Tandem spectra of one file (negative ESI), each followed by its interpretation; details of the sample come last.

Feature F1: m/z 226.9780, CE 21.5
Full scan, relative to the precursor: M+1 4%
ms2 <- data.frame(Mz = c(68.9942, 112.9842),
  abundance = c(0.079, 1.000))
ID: Reads as inorganic or metal-containing ion. This scan alone may not settle the call. (p = 0.78). RT 1007 s.

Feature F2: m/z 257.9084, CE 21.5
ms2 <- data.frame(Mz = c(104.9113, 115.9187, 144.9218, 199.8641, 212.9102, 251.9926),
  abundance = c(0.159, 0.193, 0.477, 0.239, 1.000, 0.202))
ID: Reads as inorganic or metal-containing ion. This scan alone may not settle the call. (p = 0.78). RT 1005 s.

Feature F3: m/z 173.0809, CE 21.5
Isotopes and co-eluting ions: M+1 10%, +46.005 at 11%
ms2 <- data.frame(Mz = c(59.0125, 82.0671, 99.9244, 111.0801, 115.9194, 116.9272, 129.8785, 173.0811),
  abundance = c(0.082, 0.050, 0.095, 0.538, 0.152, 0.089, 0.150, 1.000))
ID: Reads as inorganic or metal-containing ion. This scan alone may not settle the call. (p = 0.78). RT 1007 s.

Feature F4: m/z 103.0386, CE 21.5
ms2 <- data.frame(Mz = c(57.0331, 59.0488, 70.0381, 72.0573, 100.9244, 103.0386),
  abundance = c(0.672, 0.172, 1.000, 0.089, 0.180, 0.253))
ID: Neutral losses: CO2 to 59.0488, CH2O2 to 57.0331. RT 1005 s.

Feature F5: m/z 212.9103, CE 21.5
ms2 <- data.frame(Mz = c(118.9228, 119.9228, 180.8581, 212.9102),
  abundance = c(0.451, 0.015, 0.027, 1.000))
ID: Reads as inorganic or metal-containing ion. (p = 0.80). RT 1006 s.

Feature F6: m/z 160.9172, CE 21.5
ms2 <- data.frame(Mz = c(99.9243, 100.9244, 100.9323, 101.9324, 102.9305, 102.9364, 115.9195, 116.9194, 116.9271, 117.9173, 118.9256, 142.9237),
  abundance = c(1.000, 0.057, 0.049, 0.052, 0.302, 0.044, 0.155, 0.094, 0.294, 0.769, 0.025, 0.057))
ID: Reads as inorganic or metal-containing ion. (p = 0.80) The spectrum may be mixed. RT 1005 s.

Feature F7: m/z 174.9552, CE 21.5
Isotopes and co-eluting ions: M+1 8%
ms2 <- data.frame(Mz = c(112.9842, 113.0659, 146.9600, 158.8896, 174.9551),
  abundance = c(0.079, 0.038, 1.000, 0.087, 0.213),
  ion = c(NA, NA, "C3ClN2O3-", NA, "C4ClN2O4- precursor"))
ID: Tentative composition C4ClN2O4-. (p = 0.50). RT 1004 s.
Possible structures for C4HClN2O4 [M-H]- (probability): 1-chloro-1,3-diazinane-2,4,5,6-tetrone, O=C1NC(=O)N(Cl)C(=O)C1=O (13%); O=C1NC(=O)C(=O)N(Cl)C1=O (in silico) (3%); none of these (84%)

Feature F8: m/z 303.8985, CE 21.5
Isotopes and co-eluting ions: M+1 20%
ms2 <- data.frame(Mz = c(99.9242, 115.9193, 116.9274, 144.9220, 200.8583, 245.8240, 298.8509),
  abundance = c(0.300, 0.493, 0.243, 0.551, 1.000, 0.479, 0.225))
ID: Reads as inorganic or metal-containing ion. (p = 0.80). RT 1004 s.

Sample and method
Species: Solanum lycopersicum
Acquired on: Thermo Q Exactive Plus Orbitrap
Method: C30 reversed phase, negative mode
Material: roots
Treatment: control (no waterlogging)
Strain: Moneymaker
Extract: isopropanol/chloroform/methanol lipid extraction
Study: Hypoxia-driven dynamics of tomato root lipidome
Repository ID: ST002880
